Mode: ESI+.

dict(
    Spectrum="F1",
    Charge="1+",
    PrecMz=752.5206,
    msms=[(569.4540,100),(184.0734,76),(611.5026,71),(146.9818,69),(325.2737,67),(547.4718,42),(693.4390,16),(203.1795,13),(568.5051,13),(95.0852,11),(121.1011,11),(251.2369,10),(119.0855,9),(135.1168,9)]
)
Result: Tentative composition C40H76NNaO8P+. RT = 53.2 min.
Peaks: 95.0852 C7H11+; 119.0855 C9H11+; 121.1011 C9H13+; 135.1168 C10H15+; 146.9818 C2H5NaO4P+; 203.1795 C15H23+; 251.2369 C17H31O+; 325.2737 C20H37O3+; 568.5051 C36H67NNaO2+ (C4H9O6P lost)

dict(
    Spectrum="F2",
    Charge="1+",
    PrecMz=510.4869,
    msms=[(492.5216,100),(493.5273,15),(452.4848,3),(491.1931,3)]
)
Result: Tentative composition C32H64NO3+. Much of the strong signal is not assigned to this ion. RT = 53.1 min

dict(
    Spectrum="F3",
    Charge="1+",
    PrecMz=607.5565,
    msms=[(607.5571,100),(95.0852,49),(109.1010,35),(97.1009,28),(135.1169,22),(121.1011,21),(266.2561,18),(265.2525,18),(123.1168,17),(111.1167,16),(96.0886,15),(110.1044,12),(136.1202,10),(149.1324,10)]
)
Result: Tentative composition C39H73O4+. The selected precursor is its M+2 isotope peak. RT = 53.1 min

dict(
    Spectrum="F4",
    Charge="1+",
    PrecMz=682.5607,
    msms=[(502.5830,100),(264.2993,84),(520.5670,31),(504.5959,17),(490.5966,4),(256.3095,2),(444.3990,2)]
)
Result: Composition C40H76NO7+; not identified further. This scan alone may not settle the call. Much of the strong signal is not assigned to this ion. RT = 53.0 min

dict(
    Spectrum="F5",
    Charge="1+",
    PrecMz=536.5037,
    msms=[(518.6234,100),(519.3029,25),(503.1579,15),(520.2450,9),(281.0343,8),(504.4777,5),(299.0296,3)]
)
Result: Reads as siloxane background ion. This scan alone may not settle the call. RT = 53.9 min

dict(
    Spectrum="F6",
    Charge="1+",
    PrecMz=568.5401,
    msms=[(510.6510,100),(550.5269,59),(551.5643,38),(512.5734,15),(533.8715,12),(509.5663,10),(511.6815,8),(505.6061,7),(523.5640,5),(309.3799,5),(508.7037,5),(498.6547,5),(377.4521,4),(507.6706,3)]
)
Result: Reads as inorganic or metal-containing ion. RT = 53.0 min

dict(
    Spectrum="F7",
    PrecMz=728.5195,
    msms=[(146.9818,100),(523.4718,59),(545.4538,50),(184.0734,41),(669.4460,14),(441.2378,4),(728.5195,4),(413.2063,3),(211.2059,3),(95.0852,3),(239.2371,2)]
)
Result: Likely formula C38H76NO8P ([M+Na]+, ion C38H76NNaO8P+). Likely class: Glycerophospholipids. RT = 53.3 min.
Peaks: 146.9818 C2H5NaO4P+; 441.2378 C21H39NaO6P+; 669.4460 C35H67NaO8P+ (C3H9N lost); 728.5195 C38H76NNaO8P+ (precursor)

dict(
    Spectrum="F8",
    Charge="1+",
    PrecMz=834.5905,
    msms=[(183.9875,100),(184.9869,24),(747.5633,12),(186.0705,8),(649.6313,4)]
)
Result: Tentative composition C48H83NO8P+. The selected precursor is its M+2 isotope peak. RT = 54.1 min

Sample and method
Species: Homo sapiens
Mass spectrometer: LTQ Orbitrap Velos
Run details: method: lipidomics LC-MS/MS, positive mode, HSS T3, LTQ Orbitrap Velos; material: primary lung fibroblasts; treatment: mock infection (no virus); time: 48 h
Title: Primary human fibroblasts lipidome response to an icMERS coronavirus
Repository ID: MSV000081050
